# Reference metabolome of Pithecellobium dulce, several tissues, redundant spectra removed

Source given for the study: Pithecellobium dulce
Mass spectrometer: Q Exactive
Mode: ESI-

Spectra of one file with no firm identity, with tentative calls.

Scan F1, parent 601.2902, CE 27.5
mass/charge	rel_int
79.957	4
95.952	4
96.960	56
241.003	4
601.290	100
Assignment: Candidate ion formulas, none certain: C26H49O13S- 0.56. If C26H49O13S-: peaks explained: 241.003 C6H9O8S-, 96.960 HO4S-.

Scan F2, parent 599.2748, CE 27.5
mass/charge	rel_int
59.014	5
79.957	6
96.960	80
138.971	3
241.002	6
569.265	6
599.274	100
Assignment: Candidate ion formulas, none certain: C27H43N4O9S- 0.52. Top candidate: [M-H]- of C27H44N4O9S. If C27H43N4O9S-: peaks explained: 569.265 C26H41N4O8S-, 241.002 C6H9O8S-, 138.971 C2H3O5S-, 96.960 HO4S-, 59.014 C2H3O2-.

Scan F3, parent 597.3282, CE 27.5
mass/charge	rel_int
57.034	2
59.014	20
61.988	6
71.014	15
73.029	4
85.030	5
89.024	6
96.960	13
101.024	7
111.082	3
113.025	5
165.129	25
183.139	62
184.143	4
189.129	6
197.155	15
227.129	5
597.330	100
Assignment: Tentative composition C31H49O11-.
Fragment ions: 597.330 = C31H49O11- (precursor) | 227.129 = C12H19O4- | 197.155 = C12H21O2- | 189.129 = C13H17O- | 183.139 = C11H19O2- | 165.129 = C11H17O- | 113.025 = C5H5O3- | 111.082 = C7H11O- | 101.024 = C4H5O3- | 89.024 = C3H5O3- | 85.030 = C4H5O2- | 73.029 = C3H5O2- | 71.014 = C3H3O2- | 59.014 = C2H3O2- | 57.034 = C3H5O-

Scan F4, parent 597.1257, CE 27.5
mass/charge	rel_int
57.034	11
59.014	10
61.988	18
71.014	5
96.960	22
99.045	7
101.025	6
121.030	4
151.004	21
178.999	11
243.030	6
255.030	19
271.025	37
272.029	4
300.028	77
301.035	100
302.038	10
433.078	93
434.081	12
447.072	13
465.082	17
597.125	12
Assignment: Fragments with one fitting formula: 101.025 C4H5O3-, 99.045 C5H7O2-, 59.014 C2H3O2-, 57.034 C3H5O-.

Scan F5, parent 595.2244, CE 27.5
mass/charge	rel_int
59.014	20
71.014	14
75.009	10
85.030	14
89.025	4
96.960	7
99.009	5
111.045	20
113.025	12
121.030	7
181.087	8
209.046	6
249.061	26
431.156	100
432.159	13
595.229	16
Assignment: Tentative composition C25H39O16-.
Fragment ions: 595.229 = C25H39O16- (precursor) | 431.156 = C19H27O11- | 249.061 = C9H13O8- | 209.046 = C10H9O5- | 181.087 = C10H13O3- | 121.030 = C7H5O2- | 113.025 = C5H5O3- | 111.045 = C6H7O2- | 99.009 = C4H3O3- | 89.025 = C3H5O3- | 85.030 = C4H5O2- | 75.009 = C2H3O3- | 71.014 = C3H3O2- | 59.014 = C2H3O2-

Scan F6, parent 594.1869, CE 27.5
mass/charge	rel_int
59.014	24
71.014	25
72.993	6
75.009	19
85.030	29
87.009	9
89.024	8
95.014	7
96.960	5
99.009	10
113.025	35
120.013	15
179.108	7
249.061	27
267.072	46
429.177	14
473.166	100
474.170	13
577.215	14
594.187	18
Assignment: Candidate ion formulas, none certain: C24H36NO14S- 0.45. Fragments with one fitting formula: 113.025 C5H5O3-, 99.009 C4H3O3-, 95.014 C5H3O2-, 89.024 C3H5O3-, 87.009 C3H3O3-, 85.030 C4H5O2-, 75.009 C2H3O3-, 72.993 C2HO3-, 71.014 C3H3O2-, 59.014 C2H3O2-. Often a marker: 113.025 (hexuronic acid or hexose fragment); isomers are possible.

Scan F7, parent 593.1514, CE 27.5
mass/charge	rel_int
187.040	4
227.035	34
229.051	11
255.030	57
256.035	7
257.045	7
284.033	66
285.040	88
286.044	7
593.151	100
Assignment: Tentatively kaempferol-3-O-rutinoside, CC1OC(OCC2OC(Oc3c(-c4ccc(O)cc4)oc4cc(O)cc(O)c4c3=O)C(O)C(O)C2O)C(O)C(O)C1O or a related isomer (C27H30O15, [M-H]-). Likely class: Flavonoids.
Fragment ions: 593.151 = C27H29O15- (precursor) | 285.040 = C15H9O6- | 284.033 = C15H8O6-• | 257.045 = C14H9O5- | 229.051 = C13H9O4- | 227.035 = C13H7O4- | 187.040 = C11H7O3-
Possible structures for C27H30O15 [M-H]- (probability): kaempferol-3-O-rutinoside, CC1OC(OCC2OC(Oc3c(-c4ccc(O)cc4)oc4cc(O)cc(O)c4c3=O)C(O)C(O)C2O)C(O)C(O)C1O (0.67) | Kaempferol-3-O-glucoside-3''-rhamnoside, CC1OC(OC2C(O)C(CO)OC(Oc3c(-c4ccc(O)cc4)oc4cc(O)cc(O)c4c3=O)C2O)C(O)C(O)C1O (0.03) | Kaempferol-7-O-neohesperidoside, CC1OC(OC2C(Oc3c(-c4ccc(O)cc4)oc4cc(O)cc(O)c4c3=O)OC(CO)C(O)C2O)C(O)C(O)C1O (0.03) | not listed (0.27)

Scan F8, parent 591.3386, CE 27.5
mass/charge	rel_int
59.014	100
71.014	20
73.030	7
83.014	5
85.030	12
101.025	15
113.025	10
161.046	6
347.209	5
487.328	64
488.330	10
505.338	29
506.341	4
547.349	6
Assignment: Ion C29H51O12-, likely [M-H]- of C29H52O12; structure open.
Fragment ions: 547.349 = C28H51O10- (loss of CO2) | 505.338 = C26H49O9- (loss of C3H2O3) | 487.328 = C26H47O8- | 347.209 = C17H31O7- | 161.046 = C6H9O5- | 113.025 = C5H5O3- | 101.025 = C4H5O3- | 85.030 = C4H5O2- | 83.014 = C4H3O2- | 73.030 = C3H5O2- | 71.014 = C3H3O2- | 59.014 = C2H3O2-
